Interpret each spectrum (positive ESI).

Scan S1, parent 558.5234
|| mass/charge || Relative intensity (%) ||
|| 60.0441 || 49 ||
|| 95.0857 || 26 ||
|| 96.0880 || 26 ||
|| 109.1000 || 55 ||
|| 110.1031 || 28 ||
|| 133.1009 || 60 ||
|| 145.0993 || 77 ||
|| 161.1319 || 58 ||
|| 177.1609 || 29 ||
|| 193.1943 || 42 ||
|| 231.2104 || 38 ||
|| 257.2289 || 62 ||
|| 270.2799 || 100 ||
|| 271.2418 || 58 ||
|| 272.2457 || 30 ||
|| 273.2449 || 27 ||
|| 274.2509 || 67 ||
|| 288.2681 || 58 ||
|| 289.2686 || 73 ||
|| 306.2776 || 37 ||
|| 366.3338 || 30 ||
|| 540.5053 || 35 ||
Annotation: Ion formula probably C37H68NO2+. This scan alone may not settle the call. Retention time: 11.5 min.

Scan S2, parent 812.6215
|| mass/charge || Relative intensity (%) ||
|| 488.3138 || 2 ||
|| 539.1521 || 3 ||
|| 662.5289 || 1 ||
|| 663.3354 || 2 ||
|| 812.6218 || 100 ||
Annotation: Ion formula probably C44H87NNaO10+. This scan alone may not settle the call. Retention time: 11.5 min.

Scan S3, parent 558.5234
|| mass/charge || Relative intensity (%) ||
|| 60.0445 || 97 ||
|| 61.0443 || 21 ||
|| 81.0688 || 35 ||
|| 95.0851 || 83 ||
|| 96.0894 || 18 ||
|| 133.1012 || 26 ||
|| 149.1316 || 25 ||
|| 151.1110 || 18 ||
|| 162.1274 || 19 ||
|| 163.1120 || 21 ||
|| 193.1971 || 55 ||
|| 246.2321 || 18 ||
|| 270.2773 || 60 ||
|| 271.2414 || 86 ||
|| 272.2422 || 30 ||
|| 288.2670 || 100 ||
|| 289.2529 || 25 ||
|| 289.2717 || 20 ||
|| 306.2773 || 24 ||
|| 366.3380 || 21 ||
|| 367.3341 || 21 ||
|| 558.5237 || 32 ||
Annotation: Ion formula probably C37H68NO2+. This scan alone may not settle the call. (p = 0.76). Retention time: 11.5 min.
Peak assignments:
558.5237 precursor
366.3380 C23H44NO2+ loss of C14H24
306.2773 C20H36NO+
289.2529 C20H33O+
288.2670 C20H34N+
271.2414 C20H31+
163.1120 C11H15O+
162.1274 C11H16N+
151.1110 C10H15O+
149.1316 C11H17+
133.1012 C10H13+
95.0851 C7H11+
60.0445 C2H6NO+

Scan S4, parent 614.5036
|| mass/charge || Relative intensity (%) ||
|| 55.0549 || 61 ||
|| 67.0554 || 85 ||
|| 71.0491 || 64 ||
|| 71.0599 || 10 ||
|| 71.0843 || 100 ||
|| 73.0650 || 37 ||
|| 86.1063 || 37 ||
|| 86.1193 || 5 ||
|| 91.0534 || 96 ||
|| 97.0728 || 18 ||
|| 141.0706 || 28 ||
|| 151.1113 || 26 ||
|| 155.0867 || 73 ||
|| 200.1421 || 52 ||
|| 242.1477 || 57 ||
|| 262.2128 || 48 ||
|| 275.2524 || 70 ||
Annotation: Fragments with one fitting formula: 141.0706 C11H9+, 91.0534 C7H7+, 73.0650 C4H9O+, 71.0599 C3H7N2+, 55.0549 C4H7+. Possible markers: 91.0534 (benzyl or tropylium). Retention time: 11.5 min.

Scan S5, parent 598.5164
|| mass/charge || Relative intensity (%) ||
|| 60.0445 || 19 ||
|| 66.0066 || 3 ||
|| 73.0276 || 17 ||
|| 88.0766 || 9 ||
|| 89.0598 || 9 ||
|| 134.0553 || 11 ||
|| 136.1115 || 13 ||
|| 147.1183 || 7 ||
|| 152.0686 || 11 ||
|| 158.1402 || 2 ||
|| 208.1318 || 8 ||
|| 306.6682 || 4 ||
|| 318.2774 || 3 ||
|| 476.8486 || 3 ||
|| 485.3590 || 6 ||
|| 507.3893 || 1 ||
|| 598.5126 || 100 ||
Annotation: Ion formula probably C37H69NNaO3+. Another ion of the same compound would help confirm this. (p = 0.58). Retention time: 11.5 min.
Peak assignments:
598.5126 precursor
208.1318 C10H19NNaO2+
152.0686 C6H11NNaO2+
136.1115 C9H14N+
88.0766 C4H10NO+
73.0276 C3H5O2+
60.0445 C2H6NO+

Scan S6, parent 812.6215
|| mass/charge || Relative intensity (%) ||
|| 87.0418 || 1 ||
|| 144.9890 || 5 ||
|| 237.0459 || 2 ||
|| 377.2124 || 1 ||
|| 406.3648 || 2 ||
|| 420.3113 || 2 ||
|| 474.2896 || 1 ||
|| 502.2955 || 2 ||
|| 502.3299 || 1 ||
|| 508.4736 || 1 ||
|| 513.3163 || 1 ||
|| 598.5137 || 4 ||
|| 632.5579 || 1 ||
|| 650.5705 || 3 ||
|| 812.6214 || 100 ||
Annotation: Ion formula probably C44H87NNaO10+. This scan alone may not settle the call. (p = 0.81). Retention time: 11.5 min.
Peak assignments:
812.6214 precursor
632.5579 C38H75NNaO4+ loss of C6H12O6
508.4736 C32H62NO3+
502.2955 C23H45NNaO9+
420.3113 C25H42NO4+
406.3648 C24H49NNaO2+

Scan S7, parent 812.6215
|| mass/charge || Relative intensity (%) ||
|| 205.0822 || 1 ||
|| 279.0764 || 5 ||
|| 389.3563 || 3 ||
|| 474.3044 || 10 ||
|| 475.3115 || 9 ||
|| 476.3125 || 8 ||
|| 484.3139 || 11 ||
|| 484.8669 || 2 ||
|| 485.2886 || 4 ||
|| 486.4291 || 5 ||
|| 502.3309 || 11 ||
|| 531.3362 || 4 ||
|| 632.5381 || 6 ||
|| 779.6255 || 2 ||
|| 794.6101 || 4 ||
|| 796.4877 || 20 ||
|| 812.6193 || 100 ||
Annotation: Ion formula probably C44H87NNaO10+. This scan alone may not settle the call. Retention time: 11.5 min.

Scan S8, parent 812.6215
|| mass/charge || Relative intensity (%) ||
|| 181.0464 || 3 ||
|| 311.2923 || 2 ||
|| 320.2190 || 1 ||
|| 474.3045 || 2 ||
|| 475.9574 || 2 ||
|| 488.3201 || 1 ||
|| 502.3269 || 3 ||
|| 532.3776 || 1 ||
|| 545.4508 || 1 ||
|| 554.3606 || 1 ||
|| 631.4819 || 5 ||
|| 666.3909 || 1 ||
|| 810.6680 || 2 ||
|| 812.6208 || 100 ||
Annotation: Ion formula probably C44H87NNaO10+. This scan alone may not settle the call. Retention time: 11.5 min.

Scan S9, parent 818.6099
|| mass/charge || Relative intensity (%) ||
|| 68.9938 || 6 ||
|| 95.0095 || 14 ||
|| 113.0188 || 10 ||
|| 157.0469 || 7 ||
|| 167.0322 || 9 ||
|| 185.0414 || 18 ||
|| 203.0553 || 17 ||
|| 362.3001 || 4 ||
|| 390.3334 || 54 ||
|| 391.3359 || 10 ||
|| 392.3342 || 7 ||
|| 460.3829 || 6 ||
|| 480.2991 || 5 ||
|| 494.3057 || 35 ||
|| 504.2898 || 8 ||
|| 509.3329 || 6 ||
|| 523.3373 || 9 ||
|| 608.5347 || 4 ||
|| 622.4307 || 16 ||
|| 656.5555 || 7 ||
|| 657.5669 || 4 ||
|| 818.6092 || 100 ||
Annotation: Tentatively the lipid HexCer 40:3;O3 (C46H85NO9, [M+Na]+). (p = 0.57). Retention time: 11.5 min.
Peak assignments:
818.6092 precursor
657.5669 C39H77O7+ loss of C7H8NNaO2
656.5555 C40H75NNaO4+ loss of C6H10O5
494.3057 C25H45NNaO7+
390.3334 C23H45NNaO2+
203.0553 C8H11O6+
185.0414 C6H10NaO5+
167.0322 C6H8NaO4+
157.0469 C5H10NaO4+
95.0095 C3H4NaO2+
68.9938 CH2NaO2+

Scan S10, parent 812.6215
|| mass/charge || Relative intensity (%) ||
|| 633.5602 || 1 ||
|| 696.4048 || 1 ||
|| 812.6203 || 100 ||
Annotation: Ion formula probably C44H87NNaO10+. This scan alone may not settle the call. (p = 0.81). Retention time: 11.5 min.

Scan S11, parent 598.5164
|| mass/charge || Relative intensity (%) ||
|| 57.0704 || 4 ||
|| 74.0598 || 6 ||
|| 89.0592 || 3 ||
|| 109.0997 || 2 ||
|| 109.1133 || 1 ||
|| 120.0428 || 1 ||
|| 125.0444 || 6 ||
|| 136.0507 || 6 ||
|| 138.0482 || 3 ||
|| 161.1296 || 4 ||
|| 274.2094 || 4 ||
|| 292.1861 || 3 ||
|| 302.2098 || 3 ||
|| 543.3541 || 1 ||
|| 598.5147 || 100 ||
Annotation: Fragments with one fitting formula: 89.0592 C4H9O2+, 74.0598 C3H8NO+, 57.0704 C4H9+. Possible markers: 89.0592 (polyethylene glycol unit). Retention time: 11.5 min.

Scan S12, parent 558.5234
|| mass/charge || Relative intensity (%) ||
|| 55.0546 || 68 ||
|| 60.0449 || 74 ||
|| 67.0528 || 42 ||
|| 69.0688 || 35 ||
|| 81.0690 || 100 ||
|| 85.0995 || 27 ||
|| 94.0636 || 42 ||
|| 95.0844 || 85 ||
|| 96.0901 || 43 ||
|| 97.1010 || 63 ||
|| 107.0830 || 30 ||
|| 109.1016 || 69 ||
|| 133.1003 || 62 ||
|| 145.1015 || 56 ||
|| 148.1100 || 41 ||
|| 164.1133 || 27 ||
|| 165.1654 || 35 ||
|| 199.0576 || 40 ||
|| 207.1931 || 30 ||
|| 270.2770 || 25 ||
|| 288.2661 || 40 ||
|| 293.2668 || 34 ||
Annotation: Ion formula probably C37H68NO2+. This scan alone may not settle the call. Retention time: 11.5 min.

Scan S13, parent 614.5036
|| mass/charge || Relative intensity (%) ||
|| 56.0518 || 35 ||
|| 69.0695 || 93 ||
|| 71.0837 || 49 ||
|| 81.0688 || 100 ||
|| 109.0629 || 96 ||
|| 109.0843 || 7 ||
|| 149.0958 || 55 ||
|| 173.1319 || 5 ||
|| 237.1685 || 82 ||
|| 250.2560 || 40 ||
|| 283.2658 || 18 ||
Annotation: Fragments with one fitting formula: 173.1319 C13H17+, 69.0695 C5H9+. Retention time: 11.5 min.

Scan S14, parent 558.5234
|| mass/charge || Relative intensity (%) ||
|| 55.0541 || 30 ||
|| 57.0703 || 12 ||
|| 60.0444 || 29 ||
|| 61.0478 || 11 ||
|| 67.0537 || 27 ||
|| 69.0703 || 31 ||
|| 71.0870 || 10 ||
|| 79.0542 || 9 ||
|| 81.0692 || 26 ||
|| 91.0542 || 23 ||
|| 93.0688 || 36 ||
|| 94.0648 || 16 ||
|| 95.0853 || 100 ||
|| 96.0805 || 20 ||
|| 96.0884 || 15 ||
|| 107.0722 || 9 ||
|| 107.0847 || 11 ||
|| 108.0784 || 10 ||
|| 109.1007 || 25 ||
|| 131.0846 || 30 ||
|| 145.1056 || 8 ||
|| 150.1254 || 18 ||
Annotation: Ion formula probably C37H68NO2+. This scan alone may not settle the call. (p = 0.78). Retention time: 11.5 min.
Peak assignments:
131.0846 C10H11+
109.1007 C8H13+
107.0847 C8H11+
96.0805 C6H10N+
95.0853 C7H11+
94.0648 C6H8N+
93.0688 C7H9+
91.0542 C7H7+
81.0692 C6H9+
79.0542 C6H7+
69.0703 C5H9+
67.0537 C5H7+
60.0444 C2H6NO+
57.0703 C4H9+
55.0541 C4H7+

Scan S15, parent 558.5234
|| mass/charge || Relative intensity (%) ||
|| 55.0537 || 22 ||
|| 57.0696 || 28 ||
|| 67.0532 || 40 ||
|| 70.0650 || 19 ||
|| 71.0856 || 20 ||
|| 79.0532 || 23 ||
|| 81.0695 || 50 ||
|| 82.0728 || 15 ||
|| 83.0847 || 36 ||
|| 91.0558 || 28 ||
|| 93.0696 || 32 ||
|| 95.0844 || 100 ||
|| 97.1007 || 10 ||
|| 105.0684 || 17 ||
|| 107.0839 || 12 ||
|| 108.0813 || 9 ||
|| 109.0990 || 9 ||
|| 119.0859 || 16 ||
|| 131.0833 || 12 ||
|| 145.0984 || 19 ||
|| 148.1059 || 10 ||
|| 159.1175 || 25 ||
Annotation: Ion formula probably C37H68NO2+. This scan alone may not settle the call. (p = 0.80). Retention time: 11.5 min.
Peak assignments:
159.1175 C12H15+
119.0859 C9H11+
108.0813 C7H10N+
97.1007 C7H13+
93.0696 C7H9+
83.0847 C6H11+
81.0695 C6H9+
79.0532 C6H7+
71.0856 C5H11+
70.0650 C4H8N+
67.0532 C5H7+
57.0696 C4H9+
55.0537 C4H7+

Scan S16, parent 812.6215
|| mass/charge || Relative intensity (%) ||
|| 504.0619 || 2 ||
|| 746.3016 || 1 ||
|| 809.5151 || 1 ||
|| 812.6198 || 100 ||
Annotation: Ion formula probably C44H87NNaO10+. This scan alone may not settle the call. Retention time: 11.6 min.

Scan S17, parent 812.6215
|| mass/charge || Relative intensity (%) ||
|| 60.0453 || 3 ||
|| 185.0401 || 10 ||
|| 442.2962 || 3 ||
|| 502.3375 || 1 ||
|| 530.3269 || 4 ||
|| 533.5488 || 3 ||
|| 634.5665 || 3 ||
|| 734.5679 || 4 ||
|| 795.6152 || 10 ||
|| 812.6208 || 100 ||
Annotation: Ion formula probably C44H87NNaO10+. This scan alone may not settle the call. (p = 0.71). Retention time: 11.5 min.
Peak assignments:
812.6208 precursor
530.3269 C25H49NNaO9+
442.2962 C27H40NO4+
60.0453 C2H6NO+

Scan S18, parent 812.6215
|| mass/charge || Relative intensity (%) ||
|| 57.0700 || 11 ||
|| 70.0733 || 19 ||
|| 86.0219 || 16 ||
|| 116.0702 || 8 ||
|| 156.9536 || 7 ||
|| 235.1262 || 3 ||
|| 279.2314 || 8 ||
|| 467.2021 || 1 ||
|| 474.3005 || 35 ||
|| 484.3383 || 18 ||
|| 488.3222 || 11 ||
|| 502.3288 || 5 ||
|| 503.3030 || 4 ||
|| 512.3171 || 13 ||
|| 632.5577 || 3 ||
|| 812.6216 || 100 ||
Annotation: Ion formula probably C44H87NNaO10+. This scan alone may not settle the call. (p = 0.80). Retention time: 11.5 min.
Peak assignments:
812.6216 precursor
632.5577 C38H75NNaO4+ loss of C6H12O6
512.3171 C25H47NNaO8+
488.3222 C25H46NO8+
279.2314 C18H31O2+
116.0702 C5H10NO2+
86.0219 CH5NNaO2+
57.0700 C4H9+

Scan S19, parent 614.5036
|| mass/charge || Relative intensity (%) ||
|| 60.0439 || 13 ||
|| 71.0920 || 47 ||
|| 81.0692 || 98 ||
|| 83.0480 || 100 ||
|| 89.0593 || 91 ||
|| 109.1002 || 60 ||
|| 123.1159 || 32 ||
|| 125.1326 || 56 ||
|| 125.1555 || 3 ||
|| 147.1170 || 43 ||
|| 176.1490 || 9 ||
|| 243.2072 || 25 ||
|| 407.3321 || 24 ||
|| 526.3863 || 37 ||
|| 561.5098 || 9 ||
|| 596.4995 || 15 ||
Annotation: Fragments with one fitting formula: 147.1170 C11H15+, 125.1326 C9H17+, 123.1159 C9H15+, 109.1002 C8H13+, 89.0593 C4H9O2+, 81.0692 C6H9+, 60.0439 C2H6NO+. Possible markers: 89.0593 (polyethylene glycol unit). Retention time: 11.5 min.

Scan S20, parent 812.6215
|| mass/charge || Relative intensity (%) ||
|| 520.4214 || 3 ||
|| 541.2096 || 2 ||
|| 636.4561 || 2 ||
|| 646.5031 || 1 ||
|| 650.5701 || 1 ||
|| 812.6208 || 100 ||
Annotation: Ion formula probably C44H87NNaO10+. This scan alone may not settle the call. (p = 0.81). Retention time: 11.5 min.
Peak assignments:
812.6208 precursor
650.5701 C38H77NNaO5+ loss of C6H10O5
520.4214 C28H58NO7+

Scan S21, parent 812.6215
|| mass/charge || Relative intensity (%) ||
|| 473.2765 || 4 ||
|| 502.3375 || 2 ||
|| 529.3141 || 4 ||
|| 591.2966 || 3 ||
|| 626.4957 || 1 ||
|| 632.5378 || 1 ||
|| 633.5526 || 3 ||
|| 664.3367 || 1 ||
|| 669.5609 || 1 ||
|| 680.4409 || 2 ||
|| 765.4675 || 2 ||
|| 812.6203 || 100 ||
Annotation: Ion formula probably C44H87NNaO10+. This scan alone may not settle the call. Retention time: 11.5 min.

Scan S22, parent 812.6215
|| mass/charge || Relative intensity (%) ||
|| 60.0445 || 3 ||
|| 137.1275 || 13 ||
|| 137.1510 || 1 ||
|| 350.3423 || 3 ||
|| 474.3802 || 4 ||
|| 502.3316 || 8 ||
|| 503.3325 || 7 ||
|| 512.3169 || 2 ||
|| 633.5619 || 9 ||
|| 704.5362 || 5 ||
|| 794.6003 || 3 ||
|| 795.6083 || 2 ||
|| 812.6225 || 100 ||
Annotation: Ion formula probably C44H87NNaO10+. This scan alone may not settle the call. Retention time: 11.5 min.

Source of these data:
Source: Tunicata
Mass spectrometer: 6545 Q-TOF LC/MS
Preparation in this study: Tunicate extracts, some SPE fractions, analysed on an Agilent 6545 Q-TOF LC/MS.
Material: tunicate
Method: Agilent 6545 Q-TOF LC/MS
Project: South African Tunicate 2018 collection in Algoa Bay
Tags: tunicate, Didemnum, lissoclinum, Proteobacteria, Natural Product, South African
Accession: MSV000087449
